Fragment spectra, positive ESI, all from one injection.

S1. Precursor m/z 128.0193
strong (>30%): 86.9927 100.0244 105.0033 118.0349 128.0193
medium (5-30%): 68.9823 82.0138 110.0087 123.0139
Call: Probably not a sample metabolite as such: magnesium adduct ion, MgC3H6NO3+. Retention 1.2 min.

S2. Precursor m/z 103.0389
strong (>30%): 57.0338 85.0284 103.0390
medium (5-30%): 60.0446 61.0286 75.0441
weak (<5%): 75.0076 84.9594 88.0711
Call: Likely formula C4H6O3 ([M+H]+, ion C4H7O3+). Retention 1.8 min.
Peak formulas, by exact mass: m/z 57.0338 C3H5O+ (CH2O2 lost) | m/z 61.0286 C2H5O2+ (C2H2O lost) | m/z 75.0441 C3H7O2+ (CO lost) | m/z 85.0284 C4H5O2+ (H2O lost) | m/z 103.0390 C4H7O3+ (precursor)

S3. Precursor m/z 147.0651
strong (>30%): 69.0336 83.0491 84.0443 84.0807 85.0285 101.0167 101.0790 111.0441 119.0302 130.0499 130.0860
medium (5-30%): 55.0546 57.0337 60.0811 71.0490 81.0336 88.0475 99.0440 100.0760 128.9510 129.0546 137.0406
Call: Losses from the precursor: H2O to 129.0546, 2 H2O to 111.0441, CH2O2 + H2O to 83.0491. Low-mass fragments fit 129.0546 C6H9O3+, 99.0440 C5H7O2+, 85.0285 C4H5O2+, 84.0807 C5H10N+, 84.0443 C4H6NO+, 83.0491 C5H7O+, 81.0336 C5H5O+, 71.0490 C4H7O+, 69.0336 C4H5O+, 57.0337 C3H5O+, 55.0546 C4H7+. No formula scored well. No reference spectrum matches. Retention 1.9 min.

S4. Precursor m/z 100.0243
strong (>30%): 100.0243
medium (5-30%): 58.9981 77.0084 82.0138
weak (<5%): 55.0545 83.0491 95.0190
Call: Probably not a sample metabolite as such: magnesium adduct ion, MgC2H6NO2+. This scan alone may not settle the call. Retention 1.3 min.

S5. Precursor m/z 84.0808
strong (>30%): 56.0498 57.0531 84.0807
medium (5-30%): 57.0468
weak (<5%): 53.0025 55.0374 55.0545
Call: Ion formula probably C5H10N+. Retention 1.8 min.
Peak formulas, by exact mass: m/z 55.0545 C4H7+ (CH3N lost) | m/z 56.0498 C3H6N+ (C2H4 lost) | m/z 84.0807 C5H10N+ (precursor)

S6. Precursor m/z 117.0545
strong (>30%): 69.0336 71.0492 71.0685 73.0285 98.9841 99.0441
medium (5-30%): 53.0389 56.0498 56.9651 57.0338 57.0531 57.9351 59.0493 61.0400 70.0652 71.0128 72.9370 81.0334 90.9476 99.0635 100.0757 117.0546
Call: Losses from the precursor: H2O to 99.0441, CH2O2 to 71.0492, C2H4O2 to 57.0338, CH2O2 + H2O to 53.0389. Low-mass fragments fit 99.0441 C5H7O2+, 73.0285 C3H5O2+, 71.0492 C4H7O+, 71.0128 C3H3O2+, 69.0336 C4H5O+, 59.0493 C3H7O+, 57.0338 C3H5O+, 56.0498 C3H6N+, 53.0389 C4H5+. No formula scored well. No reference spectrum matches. Retention 1.9 min.

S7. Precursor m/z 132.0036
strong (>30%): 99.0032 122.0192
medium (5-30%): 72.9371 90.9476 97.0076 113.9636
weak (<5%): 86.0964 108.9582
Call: Likely inorganic or metal-containing ion. This scan alone may not settle the call. Retention 1.3 min.

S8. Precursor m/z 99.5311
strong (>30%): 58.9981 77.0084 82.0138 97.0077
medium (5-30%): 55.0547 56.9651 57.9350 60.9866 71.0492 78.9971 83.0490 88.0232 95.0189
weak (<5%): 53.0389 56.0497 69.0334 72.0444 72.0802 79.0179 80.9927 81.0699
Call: No formula scored well. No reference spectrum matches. Retention 1.3 min.

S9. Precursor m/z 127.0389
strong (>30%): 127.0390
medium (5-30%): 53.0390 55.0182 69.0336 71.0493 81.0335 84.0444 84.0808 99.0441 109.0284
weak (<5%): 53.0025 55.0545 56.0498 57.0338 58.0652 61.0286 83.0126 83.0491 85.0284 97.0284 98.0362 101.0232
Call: Losses from the precursor: H2O to 109.0284, CO to 99.0441, CH2O2 to 81.0335, C2H2O3 to 53.0390. Low-mass fragments fit 109.0284 C6H5O2+, 99.0441 C5H7O2+, 97.0284 C5H5O2+, 85.0284 C4H5O2+, 83.0491 C5H7O+, 83.0126 C4H3O2+, 81.0335 C5H5O+, 71.0493 C4H7O+, 69.0336 C4H5O+, 57.0338 C3H5O+, 55.0545 C4H7+, 55.0182 C3H3O+, 53.0390 C4H5+. No formula scored well. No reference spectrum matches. Retention 1.7 min.

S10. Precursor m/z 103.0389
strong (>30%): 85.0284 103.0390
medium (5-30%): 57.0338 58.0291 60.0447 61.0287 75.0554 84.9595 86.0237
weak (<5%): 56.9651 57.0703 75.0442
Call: Likely formula C4H6O3 ([M+H]+, ion C4H7O3+). Retention 1.9 min.
Peak formulas, by exact mass: m/z 57.0338 C3H5O+ (CH2O2 lost) | m/z 61.0287 C2H5O2+ (C2H2O lost) | m/z 75.0442 C3H7O2+ (CO lost) | m/z 85.0284 C4H5O2+ (H2O lost) | m/z 103.0390 C4H7O3+ (precursor)

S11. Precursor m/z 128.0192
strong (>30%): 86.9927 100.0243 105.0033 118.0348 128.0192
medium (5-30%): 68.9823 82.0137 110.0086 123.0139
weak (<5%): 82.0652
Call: Probably not a sample metabolite as such: magnesium adduct ion, MgC3H6NO3+. Retention 1.4 min.

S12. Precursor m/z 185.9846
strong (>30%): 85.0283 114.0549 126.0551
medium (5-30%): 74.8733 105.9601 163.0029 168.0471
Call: No formula scored well. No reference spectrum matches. Retention 1.2 min.

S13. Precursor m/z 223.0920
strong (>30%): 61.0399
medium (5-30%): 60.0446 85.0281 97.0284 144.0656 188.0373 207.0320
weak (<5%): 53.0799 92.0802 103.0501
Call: Tentatively NC(=O)NC1OC(CO)C(O)C(O)C1O (C7H14N2O6, [M+H]+). Retention 1.8 min.
Peak formulas, by exact mass: m/z 60.0446 C2H6NO+ | m/z 85.0281 C4H5O2+ | m/z 97.0284 C5H5O2+ | m/z 103.0501 C3H7N2O2+ | m/z 144.0656 C6H10NO3+ (CH5NO3 lost)
Chance of each structure for C7H14N2O6 [M+H]+: NC(=O)NC1OC(CO)C(O)C(O)C1O (56%) | not listed (44%)

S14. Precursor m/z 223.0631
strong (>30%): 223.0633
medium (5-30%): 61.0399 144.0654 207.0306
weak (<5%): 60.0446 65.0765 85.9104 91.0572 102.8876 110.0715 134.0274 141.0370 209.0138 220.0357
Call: Likely siloxane background ion. This scan alone may not settle the call. Retention 1.5 min.

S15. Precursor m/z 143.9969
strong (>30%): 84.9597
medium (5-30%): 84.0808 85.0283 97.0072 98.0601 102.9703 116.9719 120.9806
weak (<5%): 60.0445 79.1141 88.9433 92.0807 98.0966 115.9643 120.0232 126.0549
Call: Likely inorganic or metal-containing ion. Retention 1.3 min.

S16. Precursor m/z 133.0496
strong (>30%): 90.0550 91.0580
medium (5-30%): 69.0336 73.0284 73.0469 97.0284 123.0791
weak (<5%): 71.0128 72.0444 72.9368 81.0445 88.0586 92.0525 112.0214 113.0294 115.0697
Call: Ion formula probably C5H9O4+. Much of the strong signal is not assigned to this ion. Retention 1.9 min.

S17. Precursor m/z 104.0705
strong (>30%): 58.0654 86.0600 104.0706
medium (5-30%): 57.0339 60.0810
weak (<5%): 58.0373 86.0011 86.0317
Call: Tentatively 3-aminoisobutanoic acid, CC(CN)C(=O)O (C4H9NO2, [M+H]+). Retention 1.9 min.
Peak formulas, by exact mass: m/z 57.0339 C3H5O+ (CH5NO lost) | m/z 58.0654 C3H8N+ (CH2O2 lost) | m/z 60.0810 C3H10N+ (CO2 lost) | m/z 86.0600 C4H8NO+ (H2O lost) | m/z 104.0706 C4H10NO2+ (precursor)
Chance of each structure for C4H9NO2 [M+H]+: 3-aminoisobutanoic acid, CC(CN)C(=O)O (70%) | not listed (30%)

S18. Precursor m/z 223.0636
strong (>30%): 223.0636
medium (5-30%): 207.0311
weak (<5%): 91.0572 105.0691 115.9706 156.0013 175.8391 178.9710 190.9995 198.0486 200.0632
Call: Probably not a sample metabolite as such: magnesium adduct ion, MgC10H15O2S+. Retention 1.3 min.

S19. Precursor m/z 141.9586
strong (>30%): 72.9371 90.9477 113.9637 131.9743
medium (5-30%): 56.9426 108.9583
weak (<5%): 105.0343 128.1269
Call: Likely inorganic or metal-containing ion. Retention 1.4 min.

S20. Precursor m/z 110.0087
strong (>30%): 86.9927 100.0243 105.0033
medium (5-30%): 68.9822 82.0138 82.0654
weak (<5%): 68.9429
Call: Probably not a sample metabolite as such: magnesium adduct ion, MgC3H4NO2+. Retention 1.2 min.

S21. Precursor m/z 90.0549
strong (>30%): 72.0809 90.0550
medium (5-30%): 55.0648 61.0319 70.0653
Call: Ion formula C3H8NO2+; adduct and structure open. This scan alone may not settle the call. Retention 1.5 min.

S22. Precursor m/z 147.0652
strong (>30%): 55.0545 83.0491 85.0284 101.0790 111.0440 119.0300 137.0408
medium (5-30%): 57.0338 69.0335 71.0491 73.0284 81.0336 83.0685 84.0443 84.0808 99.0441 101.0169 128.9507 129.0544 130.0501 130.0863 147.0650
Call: Losses from the precursor: H2O to 129.0544, 2 H2O to 111.0440, CH2O2 + H2O to 83.0491. Low-mass fragments fit 129.0544 C6H9O3+, 99.0441 C5H7O2+, 85.0284 C4H5O2+, 84.0808 C5H10N+, 84.0443 C4H6NO+, 83.0491 C5H7O+, 81.0336 C5H5O+, 73.0284 C3H5O2+, 71.0491 C4H7O+, 69.0335 C4H5O+, 57.0338 C3H5O+, 55.0545 C4H7+. No formula scored well. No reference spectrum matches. Retention 1.8 min.

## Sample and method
Organism: Homo sapiens
Method: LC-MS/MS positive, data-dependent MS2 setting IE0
Material: urine
Treatment: nonsmokers
Title: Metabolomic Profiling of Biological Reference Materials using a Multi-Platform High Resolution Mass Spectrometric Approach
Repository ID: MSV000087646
